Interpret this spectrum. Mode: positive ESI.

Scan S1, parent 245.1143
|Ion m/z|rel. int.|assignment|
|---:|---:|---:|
|84.0449|32|C4H6NO+ loss of C6H11NO4|
|113.0345|100|C4H5N2O2+ loss of C6H12O3|
|123.0581|19||
|131.0599|19||
|135.0580|24||
|137.0701|23||
|149.0710|22|C8H9N2O+ loss of C2H8O4|
|161.0719|44|C9H9N2O+ loss of CH8O4|
|163.0885|30|C9H11N2O+ loss of CH6O4|
|179.0822|29|C9H11N2O2+ loss of CH6O3|
|181.0984|21|C9H13N2O2+ loss of CH2O2 + H2O|
|197.0923|18|C9H13N2O3+ loss of CH4O2|
|200.1284|55||
|209.0924|20|C10H13N2O3+ loss of 2 H2O|
Annotation: C10H17N2O5+; most likely C10H16N2O5 as [M+H]+. No structure assigned. Estimated probability 0.77. Retention time: 0.4 min.
Chance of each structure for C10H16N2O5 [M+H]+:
- CC(=O)c1nc(C(O)C(O)C(O)CO)cn1C: 12%
- CC(=O)c1nc(C(O)C(O)C(O)CO)c(C)[nH]1: 8%
- Palythine, COC1=C(NCC(=O)O)CC(O)(CO)CC1=N: 5%
- not listed: 75%

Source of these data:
Species: Ceratotherium simum simum
Instrument: maXis
Study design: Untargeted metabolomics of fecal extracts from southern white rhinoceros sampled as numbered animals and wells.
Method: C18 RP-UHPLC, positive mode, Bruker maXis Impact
Material: feces
Extract: methanol
Dataset: SD Zoo - TheWilds - Maxis
